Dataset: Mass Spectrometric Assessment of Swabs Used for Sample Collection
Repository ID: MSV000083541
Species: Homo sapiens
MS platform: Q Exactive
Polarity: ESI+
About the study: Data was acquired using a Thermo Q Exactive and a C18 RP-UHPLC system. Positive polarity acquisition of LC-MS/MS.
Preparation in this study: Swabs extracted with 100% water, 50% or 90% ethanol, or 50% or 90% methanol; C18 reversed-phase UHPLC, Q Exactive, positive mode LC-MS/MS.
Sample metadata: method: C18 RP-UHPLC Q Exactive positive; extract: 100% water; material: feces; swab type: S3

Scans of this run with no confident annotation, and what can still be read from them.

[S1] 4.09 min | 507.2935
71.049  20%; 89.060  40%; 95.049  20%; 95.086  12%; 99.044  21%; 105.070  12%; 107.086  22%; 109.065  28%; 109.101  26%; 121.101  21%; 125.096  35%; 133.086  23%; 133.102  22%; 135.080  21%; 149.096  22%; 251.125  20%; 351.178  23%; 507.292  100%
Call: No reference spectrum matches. Candidate ion formulas, none certain: C26H44NaO8+ (96% of fragment height). Low-mass fragments fit 149.096 C10H13O+, 133.102 C10H13+, 125.096 C8H13O+, 121.101 C9H13+, 109.101 C8H13+, 109.065 C7H9O+, 107.086 C8H11+, 105.070 C8H9+, 99.044 C5H7O2+, 95.086 C7H11+, 95.049 C6H7O+, 89.060 C4H9O2+, 71.049 C4H7O+.

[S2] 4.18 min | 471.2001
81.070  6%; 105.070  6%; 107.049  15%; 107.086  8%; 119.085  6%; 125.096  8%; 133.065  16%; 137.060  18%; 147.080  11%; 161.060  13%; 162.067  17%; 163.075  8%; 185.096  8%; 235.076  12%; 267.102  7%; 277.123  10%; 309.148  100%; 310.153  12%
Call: Tentative composition C26H31O8+. Estimated probability 0.75.
Peaks: 81.070 = C6H9+; 105.070 = C8H9+; 107.049 = C7H7O+; 107.086 = C8H11+; 119.085 = C9H11+; 125.096 = C8H13O+; 133.065 = C9H9O+; 137.060 = C8H9O2+; 147.080 = C10H11O+; 161.060 = C10H9O2+; 162.067 = C10H10O2+•; 163.075 = C10H11O2+; 185.096 = C13H13O+; 235.076 = C16H11O2+; 267.102 = C17H15O3+; 277.123 = C19H17O2+ (C7H14O6 lost); 309.148 = C20H21O3+ (C6H10O5 lost)

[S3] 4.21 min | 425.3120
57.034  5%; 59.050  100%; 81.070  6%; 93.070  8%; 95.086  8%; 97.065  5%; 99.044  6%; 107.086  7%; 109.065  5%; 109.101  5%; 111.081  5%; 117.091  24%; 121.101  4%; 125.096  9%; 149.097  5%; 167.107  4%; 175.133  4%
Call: Likely PPG (7), CC(O)COC(C)COC(C)COC(C)COC(C)COC(C)COC(C)CO (C21H44O8, [M+H]+). Estimated probability 0.79.
Peaks: 57.034 = C3H5O+; 59.050 = C3H7O+; 81.070 = C6H9+; 93.070 = C7H9+; 95.086 = C7H11+; 97.065 = C6H9O+; 99.044 = C5H7O2+; 107.086 = C8H11+; 109.065 = C7H9O+; 109.101 = C8H13+; 111.081 = C7H11O+; 117.091 = C6H13O2+; 121.101 = C9H13+; 125.096 = C8H13O+; 149.097 = C10H13O+; 167.107 = C10H15O2+; 175.133 = C9H19O3+
Possible structures for C21H44O8 [M+H]+ (probability): 79% PPG (7), CC(O)COC(C)COC(C)COC(C)COC(C)COC(C)COC(C)CO; 21% not listed

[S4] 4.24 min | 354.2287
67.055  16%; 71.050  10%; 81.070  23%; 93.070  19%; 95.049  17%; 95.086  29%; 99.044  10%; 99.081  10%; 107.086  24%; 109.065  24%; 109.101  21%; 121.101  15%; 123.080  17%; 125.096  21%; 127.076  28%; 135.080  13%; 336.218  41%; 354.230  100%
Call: Tentative composition C19H32NO5+. This scan alone may not settle the call. Estimated probability 0.82.
Peaks: 67.055 = C5H7+; 71.050 = C4H7O+; 81.070 = C6H9+; 93.070 = C7H9+; 95.049 = C6H7O+; 95.086 = C7H11+; 99.044 = C5H7O2+; 99.081 = C6H11O+; 107.086 = C8H11+; 109.065 = C7H9O+; 109.101 = C8H13+; 121.101 = C9H13+; 123.080 = C8H11O+; 125.096 = C8H13O+; 127.076 = C7H11O2+; 135.080 = C9H11O+; 336.218 = C19H30NO4+ (H2O lost); 354.230 = C19H32NO5+ precursor

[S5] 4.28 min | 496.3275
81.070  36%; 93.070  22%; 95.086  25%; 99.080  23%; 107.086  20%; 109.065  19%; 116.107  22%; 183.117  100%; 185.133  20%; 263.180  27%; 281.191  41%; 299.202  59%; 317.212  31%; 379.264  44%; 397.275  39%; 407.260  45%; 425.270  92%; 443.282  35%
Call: Tentative composition C27H46NO7+. Estimated probability 0.61.
Peaks: 81.070 = C6H9+; 93.070 = C7H9+; 95.086 = C7H11+; 99.080 = C6H11O+; 107.086 = C8H11+; 109.065 = C7H9O+; 116.107 = C6H14NO+; 183.117 = C14H15+; 185.133 = C14H17+; 263.180 = C20H23+; 317.212 = C20H29O3+ (C7H17NO4 lost); 379.264 = C26H35O2+ (CH11NO5 lost); 397.275 = C26H37O3+ (CH9NO4 lost); 407.260 = C27H35O3+ (H11NO4 lost); 425.270 = C27H37O4+ (H9NO3 lost); 443.282 = C27H39O5+ (2 H2O + NH3 lost)

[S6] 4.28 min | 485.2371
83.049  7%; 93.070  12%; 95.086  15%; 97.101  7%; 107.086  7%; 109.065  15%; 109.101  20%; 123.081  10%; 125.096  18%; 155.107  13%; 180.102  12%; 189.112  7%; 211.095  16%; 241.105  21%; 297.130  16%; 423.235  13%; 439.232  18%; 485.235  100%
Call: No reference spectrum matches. No formula scored well. Neutral losses: CH2O2 to 439.232. Low-mass fragments fit 155.107 C9H15O2+, 125.096 C8H13O+, 123.081 C8H11O+, 109.101 C8H13+, 109.065 C7H9O+, 107.086 C8H11+, 97.101 C7H13+, 95.086 C7H11+, 93.070 C7H9+, 83.049 C5H7O+.

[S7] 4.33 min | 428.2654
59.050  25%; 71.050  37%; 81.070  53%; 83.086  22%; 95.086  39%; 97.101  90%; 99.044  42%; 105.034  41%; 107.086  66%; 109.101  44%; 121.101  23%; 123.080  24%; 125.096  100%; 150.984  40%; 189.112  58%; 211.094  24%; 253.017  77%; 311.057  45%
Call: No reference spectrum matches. No formula scored well. Low-mass fragments fit 125.096 C8H13O+, 123.080 C8H11O+, 121.101 C9H13+, 109.101 C8H13+, 107.086 C8H11+, 99.044 C5H7O2+, 97.101 C7H13+, 95.086 C7H11+, 83.086 C6H11+, 81.070 C6H9+, 71.050 C4H7O+, 59.050 C3H7O+.

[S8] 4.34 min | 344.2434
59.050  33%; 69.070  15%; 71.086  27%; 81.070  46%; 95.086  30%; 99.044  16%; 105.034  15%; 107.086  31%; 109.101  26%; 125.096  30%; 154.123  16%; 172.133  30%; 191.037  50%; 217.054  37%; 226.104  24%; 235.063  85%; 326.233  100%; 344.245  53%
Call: Tentative composition C18H34NO5+. Estimated probability 0.85.
Peaks: 59.050 = C3H7O+; 69.070 = C5H9+; 71.086 = C5H11+; 81.070 = C6H9+; 95.086 = C7H11+; 99.044 = C5H7O2+; 105.034 = C7H5O+; 107.086 = C8H11+; 109.101 = C8H13+; 125.096 = C8H13O+; 154.123 = C9H16NO+ (C9H18O4 lost); 172.133 = C9H18NO2+ (C9H16O3 lost); 326.233 = C18H32NO4+ (H2O lost); 344.245 = C18H34NO5+ precursor
